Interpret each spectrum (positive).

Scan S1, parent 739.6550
mz 104.0703 abund 132 C4H10NO2+; mz 118.0858 abund 999 C5H12NO2+; mz 119.0890 abund 56; mz 338.3046 abund 40 C21H40NO2+; mz 370.3307 abund 974 C22H44NO3+; mz 371.3340 abund 239; mz 372.3372 abund 28
Annotation: The ion is C44H87N2O6+. A better scan would help confirm this. tR 16.4 min.

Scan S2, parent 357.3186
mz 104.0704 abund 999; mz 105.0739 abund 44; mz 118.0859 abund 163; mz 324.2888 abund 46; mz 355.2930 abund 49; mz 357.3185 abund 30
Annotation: Low-mass fragments fit 118.0859 C5H12NO2+, 104.0704 C4H10NO2+. No confident formula. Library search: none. tR 16.4 min.

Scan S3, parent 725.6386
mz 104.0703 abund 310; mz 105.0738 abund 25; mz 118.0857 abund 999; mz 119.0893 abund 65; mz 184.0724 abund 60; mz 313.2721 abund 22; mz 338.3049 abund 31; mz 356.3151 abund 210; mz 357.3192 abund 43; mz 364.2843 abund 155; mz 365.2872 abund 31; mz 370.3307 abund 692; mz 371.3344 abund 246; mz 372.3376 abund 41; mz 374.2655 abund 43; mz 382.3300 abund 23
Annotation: Low-mass fragments fit 118.0857 C5H12NO2+, 104.0703 C4H10NO2+. Formula candidates: C43H85N2O6+, score 0.22. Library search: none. tR 16.4 min.

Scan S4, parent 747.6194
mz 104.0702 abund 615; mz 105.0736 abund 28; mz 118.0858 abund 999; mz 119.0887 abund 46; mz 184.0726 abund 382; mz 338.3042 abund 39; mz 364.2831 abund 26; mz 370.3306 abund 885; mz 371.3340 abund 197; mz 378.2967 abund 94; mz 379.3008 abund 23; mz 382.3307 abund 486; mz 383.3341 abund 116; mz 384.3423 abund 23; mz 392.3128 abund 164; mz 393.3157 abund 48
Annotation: Low-mass fragments fit 118.0858 C5H12NO2+, 104.0702 C4H10NO2+. No confident formula. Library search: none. tR 16.4 min.

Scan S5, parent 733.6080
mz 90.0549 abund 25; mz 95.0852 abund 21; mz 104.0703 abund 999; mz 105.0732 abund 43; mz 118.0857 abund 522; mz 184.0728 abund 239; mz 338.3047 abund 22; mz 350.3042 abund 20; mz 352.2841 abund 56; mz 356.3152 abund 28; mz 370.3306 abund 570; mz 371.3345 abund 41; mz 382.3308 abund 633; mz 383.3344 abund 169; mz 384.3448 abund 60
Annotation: Low-mass fragments fit 118.0857 C5H12NO2+, 104.0703 C4H10NO2+. No confident formula. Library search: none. tR 16.4 min.

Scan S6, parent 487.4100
mz 83.0851 abund 34; mz 95.0853 abund 45 C7H11+; mz 97.1012 abund 39; mz 104.0704 abund 413 C4H10NO2+; mz 116.0708 abund 30; mz 118.0857 abund 759 C5H12NO2+; mz 119.0890 abund 40; mz 135.1170 abund 34; mz 265.2511 abund 54 C18H33O+; mz 350.3042 abund 160; mz 351.3077 abund 43; mz 382.3308 abund 695 C23H44NO3+ (loss of C4H11NO2); mz 383.3342 abund 160; mz 400.3422 abund 30; mz 410.3268 abund 30; mz 442.3519 abund 999 C25H48NO5+ (loss of C2H7N); mz 443.3553 abund 267; mz 444.3591 abund 33
Annotation: Ion formula probably C27H55N2O5+. tR 16.5 min.

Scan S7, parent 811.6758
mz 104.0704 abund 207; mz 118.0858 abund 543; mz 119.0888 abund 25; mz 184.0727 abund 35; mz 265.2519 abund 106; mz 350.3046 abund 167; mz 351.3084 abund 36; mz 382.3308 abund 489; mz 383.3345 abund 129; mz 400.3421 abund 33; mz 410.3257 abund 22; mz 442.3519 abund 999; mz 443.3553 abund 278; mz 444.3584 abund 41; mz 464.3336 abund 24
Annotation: Low-mass fragments fit 118.0858 C5H12NO2+, 104.0704 C4H10NO2+. No confident formula. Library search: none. tR 16.5 min.

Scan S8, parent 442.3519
mz 83.0855 abund 38; mz 95.0854 abund 24; mz 97.1010 abund 41 C7H13+; mz 104.0704 abund 294 C4H10NO2+; mz 116.0703 abund 39; mz 118.0858 abund 882 C5H12NO2+; mz 119.0891 abund 47; mz 121.1009 abund 31; mz 135.1165 abund 22; mz 265.2520 abund 138 C18H33O+ (loss of C7H15NO4); mz 266.2552 abund 24; mz 350.3047 abund 294 C22H40NO2+ (loss of C3H8O3); mz 351.3085 abund 70; mz 382.3310 abund 999 C23H44NO3+ (loss of C2H4O2); mz 383.3342 abund 239; mz 384.3373 abund 36; mz 400.3420 abund 60 C23H46NO4+ (loss of C2H2O); mz 442.3521 abund 190 precursor
Annotation: Ion C25H48NO5+, likely [M+H]+ of C25H47NO5; structure open. Likely class: Carboxylic acids and derivatives. tR 16.5 min.

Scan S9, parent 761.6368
mz 104.0703 abund 53 C4H10NO2+; mz 118.0859 abund 241 C5H12NO2+; mz 184.0730 abund 155; mz 370.3311 abund 103 C22H44NO3+; mz 371.3342 abund 24; mz 392.3130 abund 999; mz 393.3162 abund 242; mz 394.3199 abund 32; mz 396.3466 abund 154 C24H46NO3+; mz 397.3506 abund 37
Annotation: Ion formula probably C44H86N2NaO6+. tR 16.6 min.

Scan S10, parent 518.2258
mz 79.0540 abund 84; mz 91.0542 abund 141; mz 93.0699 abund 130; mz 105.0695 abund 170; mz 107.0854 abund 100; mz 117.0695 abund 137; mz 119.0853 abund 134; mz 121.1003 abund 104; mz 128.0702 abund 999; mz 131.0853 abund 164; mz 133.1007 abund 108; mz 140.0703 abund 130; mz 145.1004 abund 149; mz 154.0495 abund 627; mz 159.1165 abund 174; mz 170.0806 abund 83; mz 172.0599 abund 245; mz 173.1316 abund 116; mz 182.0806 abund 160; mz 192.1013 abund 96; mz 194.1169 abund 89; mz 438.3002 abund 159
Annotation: Low-mass fragments fit 173.1316 C13H17+, 159.1165 C12H15+, 154.0495 C7H8NO3+, 145.1004 C11H13+, 140.0703 C7H10NO2+, 133.1007 C10H13+, 131.0853 C10H11+, 128.0702 C6H10NO2+, 121.1003 C9H13+, 119.0853 C9H11+, 117.0695 C9H9+, 107.0854 C8H11+, 105.0695 C8H9+, 93.0699 C7H9+, 91.0542 C7H7+, 79.0540 C6H7+. Formula candidates: C20H40NO12S+, score 0.35; C29H32N3O6+, score 0.09. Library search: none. tR 16.6 min.

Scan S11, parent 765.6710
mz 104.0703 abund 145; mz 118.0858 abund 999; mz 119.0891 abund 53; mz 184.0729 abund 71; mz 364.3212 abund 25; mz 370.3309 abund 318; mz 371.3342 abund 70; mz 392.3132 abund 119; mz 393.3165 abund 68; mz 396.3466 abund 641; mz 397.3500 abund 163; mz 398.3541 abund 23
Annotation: Low-mass fragments fit 118.0858 C5H12NO2+, 104.0703 C4H10NO2+. No confident formula. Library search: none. tR 16.6 min.

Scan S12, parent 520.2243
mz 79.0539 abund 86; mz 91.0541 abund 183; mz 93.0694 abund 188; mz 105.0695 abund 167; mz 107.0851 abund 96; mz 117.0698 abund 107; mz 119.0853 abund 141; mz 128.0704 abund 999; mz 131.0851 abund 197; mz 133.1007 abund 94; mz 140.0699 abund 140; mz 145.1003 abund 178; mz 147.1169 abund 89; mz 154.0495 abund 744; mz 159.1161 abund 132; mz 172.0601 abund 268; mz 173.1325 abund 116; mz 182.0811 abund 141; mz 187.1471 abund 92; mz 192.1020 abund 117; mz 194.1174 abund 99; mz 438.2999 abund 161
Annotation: Low-mass fragments fit 173.1325 C13H17+, 159.1161 C12H15+, 154.0495 C7H8NO3+, 147.1169 C11H15+, 145.1003 C11H13+, 133.1007 C10H13+, 131.0851 C10H11+, 128.0704 C6H10NO2+, 119.0853 C9H11+, 117.0698 C9H9+, 107.0851 C8H11+, 105.0695 C8H9+, 93.0694 C7H9+, 91.0541 C7H7+, 79.0539 C6H7+. Often a marker: 91.0541 (benzyl or tropylium); isomers are possible. No confident formula. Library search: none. tR 16.7 min.

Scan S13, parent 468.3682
mz 81.0700 abund 48 C6H9+; mz 95.0855 abund 79 C7H11+; mz 104.0704 abund 386 C4H10NO2+; mz 109.1007 abund 59 C8H13+; mz 116.0710 abund 47 C5H10NO2+; mz 118.0860 abund 986 C5H12NO2+; mz 119.0878 abund 39; mz 291.2680 abund 145 C20H35O+ (loss of C7H15NO4); mz 292.2741 abund 27; mz 376.3210 abund 253 C24H42NO2+ (loss of C3H8O3); mz 377.3245 abund 67; mz 408.3471 abund 999 C25H46NO3+ (loss of C2H4O2); mz 409.3512 abund 240; mz 410.3559 abund 34; mz 426.3571 abund 66 C25H48NO4+ (loss of C2H2O); mz 465.3378 abund 174; mz 466.3395 abund 58; mz 468.3687 abund 222 precursor
Annotation: Ion formula probably C27H50NO5+. tR 16.7 min.

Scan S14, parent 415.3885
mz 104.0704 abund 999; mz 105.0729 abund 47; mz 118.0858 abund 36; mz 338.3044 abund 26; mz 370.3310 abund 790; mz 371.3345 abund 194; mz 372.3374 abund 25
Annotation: Neutral losses: C2H7N to 370.3310. Formula candidates: C24H51N2O3+, score 0.73. Top candidate: [M+H]+ of C24H50N2O3. Under C24H51N2O3+: fragments: 370.3310 C22H44NO3+, 104.0704 C4H10NO2+. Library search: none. tR 16.7 min.

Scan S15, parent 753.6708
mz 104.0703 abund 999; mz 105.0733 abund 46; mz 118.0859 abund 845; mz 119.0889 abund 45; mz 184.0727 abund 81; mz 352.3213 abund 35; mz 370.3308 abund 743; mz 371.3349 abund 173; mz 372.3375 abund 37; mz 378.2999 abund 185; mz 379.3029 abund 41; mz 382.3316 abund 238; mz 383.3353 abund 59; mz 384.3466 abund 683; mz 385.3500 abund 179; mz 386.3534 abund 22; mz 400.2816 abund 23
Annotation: Low-mass fragments fit 118.0859 C5H12NO2+, 104.0703 C4H10NO2+. No confident formula. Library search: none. tR 16.7 min.

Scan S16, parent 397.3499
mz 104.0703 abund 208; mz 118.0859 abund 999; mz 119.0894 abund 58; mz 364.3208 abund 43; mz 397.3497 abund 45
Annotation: Low-mass fragments fit 118.0859 C5H12NO2+, 104.0703 C4H10NO2+. No confident formula. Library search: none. tR 16.8 min.

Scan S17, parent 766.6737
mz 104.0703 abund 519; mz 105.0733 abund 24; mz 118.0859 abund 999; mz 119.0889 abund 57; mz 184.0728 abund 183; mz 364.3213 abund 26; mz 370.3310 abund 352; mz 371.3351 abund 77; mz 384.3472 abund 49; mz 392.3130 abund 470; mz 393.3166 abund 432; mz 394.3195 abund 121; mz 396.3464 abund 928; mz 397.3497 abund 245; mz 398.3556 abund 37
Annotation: Low-mass fragments fit 118.0859 C5H12NO2+, 104.0703 C4H10NO2+. No confident formula. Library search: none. tR 16.8 min.

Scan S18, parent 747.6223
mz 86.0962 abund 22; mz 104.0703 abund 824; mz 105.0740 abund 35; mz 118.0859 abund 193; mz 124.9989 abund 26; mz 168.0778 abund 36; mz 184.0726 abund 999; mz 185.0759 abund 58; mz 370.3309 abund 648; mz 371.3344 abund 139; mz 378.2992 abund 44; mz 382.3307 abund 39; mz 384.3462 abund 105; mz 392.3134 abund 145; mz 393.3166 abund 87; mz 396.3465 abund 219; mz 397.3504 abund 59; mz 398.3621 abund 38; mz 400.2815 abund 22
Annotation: Low-mass fragments fit 118.0859 C5H12NO2+, 104.0703 C4H10NO2+. No confident formula. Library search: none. tR 16.8 min.

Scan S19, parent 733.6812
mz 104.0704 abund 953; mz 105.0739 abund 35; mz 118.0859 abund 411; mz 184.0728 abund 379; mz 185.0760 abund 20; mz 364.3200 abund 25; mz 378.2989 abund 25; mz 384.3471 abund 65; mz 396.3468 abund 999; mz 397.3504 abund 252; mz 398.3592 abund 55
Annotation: Low-mass fragments fit 118.0859 C5H12NO2+, 104.0704 C4H10NO2+. Formula candidates: C46H89N2O4+, score 0.15. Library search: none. tR 16.9 min.

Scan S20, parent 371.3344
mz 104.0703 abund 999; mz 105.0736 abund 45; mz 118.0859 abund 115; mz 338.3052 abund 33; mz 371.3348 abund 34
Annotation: Ion C22H44NO3+, likely [M+H]+ of C22H43NO3; structure open. The selected precursor is its M+1 isotope peak. tR 17.0 min.

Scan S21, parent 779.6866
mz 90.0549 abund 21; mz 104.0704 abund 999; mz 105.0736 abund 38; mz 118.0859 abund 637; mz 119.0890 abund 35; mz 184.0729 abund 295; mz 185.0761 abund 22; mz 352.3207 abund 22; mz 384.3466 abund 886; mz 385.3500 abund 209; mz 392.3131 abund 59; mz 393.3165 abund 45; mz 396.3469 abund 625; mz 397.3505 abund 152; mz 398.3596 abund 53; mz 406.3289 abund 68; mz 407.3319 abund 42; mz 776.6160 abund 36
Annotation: Low-mass fragments fit 118.0859 C5H12NO2+, 104.0704 C4H10NO2+. No confident formula. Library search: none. tR 17.0 min.

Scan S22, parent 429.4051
mz 104.0704 abund 999 C4H10NO2+; mz 105.0732 abund 42; mz 118.0859 abund 93 C5H12NO2+; mz 384.3467 abund 866 C23H46NO3+ (loss of C2H7N); mz 385.3499 abund 228; mz 386.3531 abund 28
Annotation: Ion formula probably C25H53N2O3+. tR 17.1 min.

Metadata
Organism: Melophlus (sponge)
Extract: dichloromethane-methanol (1:1)
Setting: Guam
Method: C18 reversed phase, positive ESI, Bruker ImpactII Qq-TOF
Material: frozen sponge tissue
Project: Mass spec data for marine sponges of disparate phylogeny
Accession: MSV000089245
